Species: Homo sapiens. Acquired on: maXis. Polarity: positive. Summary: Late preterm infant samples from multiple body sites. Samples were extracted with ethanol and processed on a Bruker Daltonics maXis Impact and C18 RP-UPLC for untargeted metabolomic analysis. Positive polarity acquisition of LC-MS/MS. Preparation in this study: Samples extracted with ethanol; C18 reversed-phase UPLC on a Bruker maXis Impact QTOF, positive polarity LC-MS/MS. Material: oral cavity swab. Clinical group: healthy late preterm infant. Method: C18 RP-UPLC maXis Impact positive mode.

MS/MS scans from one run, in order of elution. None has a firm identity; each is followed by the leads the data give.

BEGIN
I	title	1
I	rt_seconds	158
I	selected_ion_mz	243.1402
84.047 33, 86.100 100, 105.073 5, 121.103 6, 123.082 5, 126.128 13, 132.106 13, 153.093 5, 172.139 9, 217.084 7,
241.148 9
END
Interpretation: Small ions: 126.128 C8H16N+, 121.103 C9H13+. No formula scored well. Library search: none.

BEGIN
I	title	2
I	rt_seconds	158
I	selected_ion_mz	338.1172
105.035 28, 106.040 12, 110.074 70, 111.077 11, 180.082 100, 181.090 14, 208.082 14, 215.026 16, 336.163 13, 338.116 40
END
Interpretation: Ranked ion formulas (unconfirmed): C15H20N3O4S+ (score 0.55, explains 85%). The first would be C15H19N3O4S as [M+H]+. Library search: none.

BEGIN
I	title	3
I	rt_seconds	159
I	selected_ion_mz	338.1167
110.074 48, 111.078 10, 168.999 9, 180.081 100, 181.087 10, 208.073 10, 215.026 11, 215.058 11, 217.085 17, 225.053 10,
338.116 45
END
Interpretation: Ranked ion formulas (unconfirmed): C15H20N3O4S+ (score 0.46, explains 100%). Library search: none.

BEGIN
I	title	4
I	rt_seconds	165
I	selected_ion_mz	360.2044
70.068 23, 86.100 9, 105.037 19, 150.063 5, 163.080 19, 183.155 5, 247.118 100 = C11H19O6+, 248.121 11, 249.117 5
END
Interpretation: Ion formula probably C17H30NO7+. A better scan would help confirm this.

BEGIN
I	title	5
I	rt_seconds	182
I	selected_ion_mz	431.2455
70.069 27, 86.100 14, 120.085 6, 150.064 4, 157.139 24, 247.119 100 = C11H19O6+, 248.122 12, 249.117 5 = C8H17N4O5+
END
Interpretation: Ion formula probably C19H35N4O7+. A better scan would help confirm this.

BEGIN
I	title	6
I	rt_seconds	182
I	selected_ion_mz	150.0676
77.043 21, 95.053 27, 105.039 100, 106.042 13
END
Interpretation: Ion formula probably C7H8N3O+. A better scan would help confirm this. Some main peaks are unassigned, so the spectrum may be mixed.

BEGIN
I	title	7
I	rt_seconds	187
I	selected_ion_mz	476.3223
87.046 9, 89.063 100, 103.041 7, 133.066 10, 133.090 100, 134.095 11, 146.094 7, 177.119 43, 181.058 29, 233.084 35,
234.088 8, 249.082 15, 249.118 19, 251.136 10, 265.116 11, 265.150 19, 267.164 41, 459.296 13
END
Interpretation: Neutral losses: NH3 to 459.296. Small ions: 87.046 C4H7O2+. No formula scored well. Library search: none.

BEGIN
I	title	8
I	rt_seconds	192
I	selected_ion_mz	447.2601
86.101 23, 132.107 24, 141.109 8, 156.107 17, 173.135 16, 181.057 5, 183.117 6, 201.130 100 = C14H17O+, 202.133 9, 219.140 24 = C14H19O2+,
229.123 15 = C15H17O2+, 233.084 5, 248.068 6, 445.159 10, 445.246 6
END
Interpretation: Likely formula C21H36N4O5 ([M+Na]+, ion C21H36N4NaO5+). Another ion of the same compound would help confirm this.

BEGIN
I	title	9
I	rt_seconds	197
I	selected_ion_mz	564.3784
87.047 5, 89.063 57, 131.074 5, 133.091 100, 134.094 7, 177.118 32, 221.146 9, 249.121 6, 337.115 10 = C13H21O10+, 547.352 19 = C28H51O10+ (NH3 lost),
548.359 5, 564.377 4 = precursor
END
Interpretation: Ion formula probably C28H54NO10+. This spectrum alone may not be enough to confirm it.

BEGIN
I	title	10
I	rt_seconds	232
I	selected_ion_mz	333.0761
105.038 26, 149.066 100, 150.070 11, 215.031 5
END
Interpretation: No formula scored well. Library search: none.

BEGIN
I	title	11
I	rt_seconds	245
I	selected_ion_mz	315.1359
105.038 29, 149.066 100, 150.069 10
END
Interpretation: Ion formula probably C16H24ClO4+. Another ion of the same compound would help confirm this. Some main peaks are unassigned, so the spectrum may be mixed.

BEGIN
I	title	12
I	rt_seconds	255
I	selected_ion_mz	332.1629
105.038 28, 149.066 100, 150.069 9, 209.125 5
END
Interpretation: Ion formula probably C16H27ClNO4+. A better scan would help confirm this. Some main peaks are unassigned, so the spectrum may be mixed.

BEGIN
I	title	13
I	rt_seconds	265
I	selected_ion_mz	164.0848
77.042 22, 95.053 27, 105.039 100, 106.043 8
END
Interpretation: Ranked ion formulas (unconfirmed): C5H14N3OS+ (score 0.28, explains 78%). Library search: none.

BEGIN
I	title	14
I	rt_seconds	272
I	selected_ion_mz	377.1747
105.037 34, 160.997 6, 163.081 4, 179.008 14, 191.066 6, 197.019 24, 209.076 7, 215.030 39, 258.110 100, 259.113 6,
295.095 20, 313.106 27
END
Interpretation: Ranked ion formulas (unconfirmed): C16H29N2O6S+ (score 0.14, explains 90%). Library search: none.

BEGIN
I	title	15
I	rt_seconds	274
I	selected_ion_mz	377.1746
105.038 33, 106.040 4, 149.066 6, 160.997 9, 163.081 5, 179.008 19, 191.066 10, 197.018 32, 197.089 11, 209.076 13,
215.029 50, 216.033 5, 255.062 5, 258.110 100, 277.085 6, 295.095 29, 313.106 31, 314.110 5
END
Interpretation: Ranked ion formulas (unconfirmed): C16H29N2O6S+ (score 0.13, explains 89%). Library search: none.

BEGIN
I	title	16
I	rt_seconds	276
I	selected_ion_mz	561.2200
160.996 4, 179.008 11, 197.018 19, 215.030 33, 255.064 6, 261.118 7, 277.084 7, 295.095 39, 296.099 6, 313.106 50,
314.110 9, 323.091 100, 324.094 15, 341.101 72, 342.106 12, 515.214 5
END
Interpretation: Ranked ion formulas (unconfirmed): C26H33N4O10+ (score 0.09, explains 100%). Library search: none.

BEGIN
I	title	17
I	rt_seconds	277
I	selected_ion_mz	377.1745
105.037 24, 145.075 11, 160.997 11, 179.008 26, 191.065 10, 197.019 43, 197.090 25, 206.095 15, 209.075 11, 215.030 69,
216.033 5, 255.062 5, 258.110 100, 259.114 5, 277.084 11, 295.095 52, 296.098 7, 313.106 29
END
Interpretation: Ranked ion formulas (unconfirmed): C16H29N2O6S+ (score 0.12, explains 89%). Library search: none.

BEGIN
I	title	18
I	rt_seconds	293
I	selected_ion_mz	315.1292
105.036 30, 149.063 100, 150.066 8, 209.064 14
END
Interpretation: Ranked ion formulas (unconfirmed): C16H19N4OS+ (score 0.15, explains 96%). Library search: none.

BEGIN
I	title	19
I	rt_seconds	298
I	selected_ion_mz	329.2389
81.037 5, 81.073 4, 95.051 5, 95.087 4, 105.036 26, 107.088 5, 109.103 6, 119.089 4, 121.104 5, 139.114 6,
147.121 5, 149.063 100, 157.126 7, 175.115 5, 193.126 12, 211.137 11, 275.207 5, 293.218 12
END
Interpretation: Neutral losses: 2 H2O to 293.218. Small ions: 107.088 C8H11+. No formula scored well. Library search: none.

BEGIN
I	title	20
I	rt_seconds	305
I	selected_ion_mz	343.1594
105.036 100, 106.040 8, 107.090 5, 109.067 8 = C7H9O+, 135.118 7 = C10H15+, 149.063 6, 163.078 74, 163.114 5 = C11H15O+, 164.081 13, 175.116 5,
215.025 6 = C13H8ClO+, 226.220 5, 279.202 4
END
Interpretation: Ion formula probably C20H24ClN2O+. A better scan would help confirm this.

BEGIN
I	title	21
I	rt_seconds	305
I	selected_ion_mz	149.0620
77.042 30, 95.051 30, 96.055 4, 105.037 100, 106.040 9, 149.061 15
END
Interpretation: Small ions: 95.051 C6H7O+. Ranked ion formulas (unconfirmed): C6H13O2S+ (score 0.24, explains 80%). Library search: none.

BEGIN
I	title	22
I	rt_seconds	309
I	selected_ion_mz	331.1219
105.035 27 = C7H5O+, 113.062 12, 121.030 50 = C7H5O2+, 122.034 5, 149.062 100 = C9H9O2+, 150.065 10, 165.057 46 = C9H9O3+, 166.060 6
END
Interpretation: Likely formula C18H18O6 ([M+H]+, ion C18H19O6+). Likely class: Benzene and substituted derivatives. A better scan would help confirm this.
Candidates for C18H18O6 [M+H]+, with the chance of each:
- O=C(OCCOCCOC(=O)c1ccc(O)cc1)c1ccccc1 (in silico), p=0.14
- O=C(OCCOCCOC(=O)c1ccccc1O)c1ccccc1 (in silico), p=0.05
- other, p=0.81

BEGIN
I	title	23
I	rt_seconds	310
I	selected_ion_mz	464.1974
105.034 21 = C7H5O+, 123.045 5 = C7H7O2+, 133.103 4 = C10H13+, 145.104 4, 149.026 27, 149.062 100 = C9H9O2+, 150.063 10, 193.089 7, 197.016 4, 215.025 7,
233.082 6 = C13H13O4+, 261.113 10 = C15H17O4+, 337.025 7, 351.183 4 = C19H27O6+, 393.091 15, 461.224 6, 461.266 7, 462.251 4
END
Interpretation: Ion formula probably C23H30NO9+.

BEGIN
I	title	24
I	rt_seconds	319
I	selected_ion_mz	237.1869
81.071 6 = C6H9+, 93.071 5 = C7H9+, 95.050 6 = C6H7O+, 105.035 100 = C7H5O+, 105.072 16, 107.087 11 = C8H11+, 109.066 9 = C7H9O+, 109.102 5 = C8H13+, 123.083 5, 123.120 6,
127.115 15, 133.102 21 = C10H13+, 151.114 15 = C10H15O+ (C5H10O lost), 163.077 27
END
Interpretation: Likely formula C15H24O2 ([M+H]+, ion C15H25O2+).

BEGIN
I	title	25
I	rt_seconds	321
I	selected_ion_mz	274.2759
88.077 8 = C4H10NO+, 93.071 4 = C7H9+, 95.091 3, 102.094 3, 106.088 9 = C4H12NO2+, 109.101 2 = C8H13+, 121.103 2 = C9H13+, 127.112 4 = C8H15O+, 132.083 3, 133.101 6,
146.094 3, 151.112 12, 197.013 3, 212.238 3 = C14H30N+ (C2H6O2 lost), 230.252 3, 256.265 18 = C16H34NO+ (H2O lost), 257.272 4, 274.276 100 = precursor
END
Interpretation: Ion formula C16H36NO2+; adduct and structure open.
Candidates, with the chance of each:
- Palmitic acid, CCCCCCCCCCCCCCCC(=O)O as [M+NH4]+, p=0.30
- Lauryldiethanolamine, CCCCCCCCCCCCN(CCO)CCO as [M+H]+, p=0.12
- other, p=0.58
